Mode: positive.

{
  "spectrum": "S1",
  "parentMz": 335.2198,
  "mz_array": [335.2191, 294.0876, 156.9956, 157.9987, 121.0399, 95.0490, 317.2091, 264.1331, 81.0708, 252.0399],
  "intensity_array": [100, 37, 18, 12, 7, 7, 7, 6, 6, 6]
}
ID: Ion formula probably C18H32NaO4+. A better scan would help confirm this. Retention time: 5.0 min.

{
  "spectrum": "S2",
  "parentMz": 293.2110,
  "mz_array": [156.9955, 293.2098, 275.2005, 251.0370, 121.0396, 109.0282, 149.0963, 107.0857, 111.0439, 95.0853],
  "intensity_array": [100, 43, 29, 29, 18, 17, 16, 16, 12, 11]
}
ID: Composition C18H29O3+; not identified further. Retention time: 5.1 min.

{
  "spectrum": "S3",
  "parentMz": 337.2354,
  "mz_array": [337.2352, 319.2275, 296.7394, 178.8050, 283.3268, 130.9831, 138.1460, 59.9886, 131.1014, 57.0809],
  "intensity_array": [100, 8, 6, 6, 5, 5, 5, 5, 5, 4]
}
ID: Ion formula probably C18H34NaO4+. A better scan would help confirm this. Retention time: 5.2 min.

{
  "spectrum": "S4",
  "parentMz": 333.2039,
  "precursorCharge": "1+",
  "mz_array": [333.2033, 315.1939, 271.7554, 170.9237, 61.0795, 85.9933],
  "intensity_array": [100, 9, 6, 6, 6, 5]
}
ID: Ion formula probably C18H30NaO4+. Retention time: 5.2 min.

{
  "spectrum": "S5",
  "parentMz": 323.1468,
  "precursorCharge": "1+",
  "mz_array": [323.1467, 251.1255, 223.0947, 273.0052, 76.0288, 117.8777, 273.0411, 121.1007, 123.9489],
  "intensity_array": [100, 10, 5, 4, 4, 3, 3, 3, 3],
  "ann": ["precursor", "C12H20NaO4+ (loss of C3H4O2)", "C10H16NaO4+ (loss of C5H8O2)", "", "", "", "", "C9H13+", ""]
}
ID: Ion formula probably C15H24NaO6+. Retention time: 5.3 min.

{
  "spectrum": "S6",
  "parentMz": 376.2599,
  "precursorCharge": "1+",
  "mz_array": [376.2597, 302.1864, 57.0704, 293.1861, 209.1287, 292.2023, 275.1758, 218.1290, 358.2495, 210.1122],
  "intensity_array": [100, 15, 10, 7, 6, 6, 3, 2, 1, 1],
  "ann": ["precursor", "C17H24N3O2+ (loss of C4H10O)", "C4H9+ (*C(C)(C)C)", "C16H25N2O3+ (loss of C5H9N)", "C11H17N2O2+ (loss of C10H17NO)", "C16H26N3O2+ (*Nc1cc(NC(=O)C(C)(C)C)cc(NC(=O)C(C)(C)C)c1)", "C16H23N2O2+ (*c1cc(NC(=O)C(C)(C)C)cc(NC(=O)C(C)(C)C)c1)", "C12H16N3O+ (loss of C9H18O2)", "C21H32N3O2+ (loss of H2O)", "C11H16NO3+ (loss of C10H18N2)"]
}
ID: Likely CC(C)(C)C(=O)Nc1cc(NC(=O)C(C)(C)C)cc(NC(=O)C(C)(C)C)c1 (C21H33N3O3, [M+H]+). Likely class: Benzene and substituted derivatives. Retention time: 5.4 min.
Structure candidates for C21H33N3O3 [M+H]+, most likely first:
  CC(C)(C)C(=O)Nc1cc(NC(=O)C(C)(C)C)cc(NC(=O)C(C)(C)C)c1, p=75%
  other, p=25%

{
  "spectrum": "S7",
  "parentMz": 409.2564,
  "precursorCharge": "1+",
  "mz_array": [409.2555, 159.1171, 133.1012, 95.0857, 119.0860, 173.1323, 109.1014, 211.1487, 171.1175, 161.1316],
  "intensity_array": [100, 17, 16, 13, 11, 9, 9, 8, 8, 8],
  "ann": ["precursor", "C12H15+", "C10H13+", "C7H11+", "C9H11+", "C13H17+", "C8H13+", "C16H19+ (loss of C5H19NaO6)", "C13H15+", "C12H17+"]
}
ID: Ion formula probably C21H38NaO6+. This ion alone may not settle the call. Retention time: 5.4 min.

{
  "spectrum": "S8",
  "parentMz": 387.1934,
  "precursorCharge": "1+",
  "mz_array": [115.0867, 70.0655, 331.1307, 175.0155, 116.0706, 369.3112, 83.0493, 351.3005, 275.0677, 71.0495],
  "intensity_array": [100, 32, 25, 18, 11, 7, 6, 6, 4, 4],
  "ann": ["C5H11N2O+", "C4H8N+", "", "", "C5H10NO2+", "", "C5H7O+", "", "", ""]
}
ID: Ion formula probably C21H27N2O5+. A better scan would help confirm this. Retention time: 5.5 min.

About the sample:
Source given for the study: environmental samples
MS platform: Q Exactive
Study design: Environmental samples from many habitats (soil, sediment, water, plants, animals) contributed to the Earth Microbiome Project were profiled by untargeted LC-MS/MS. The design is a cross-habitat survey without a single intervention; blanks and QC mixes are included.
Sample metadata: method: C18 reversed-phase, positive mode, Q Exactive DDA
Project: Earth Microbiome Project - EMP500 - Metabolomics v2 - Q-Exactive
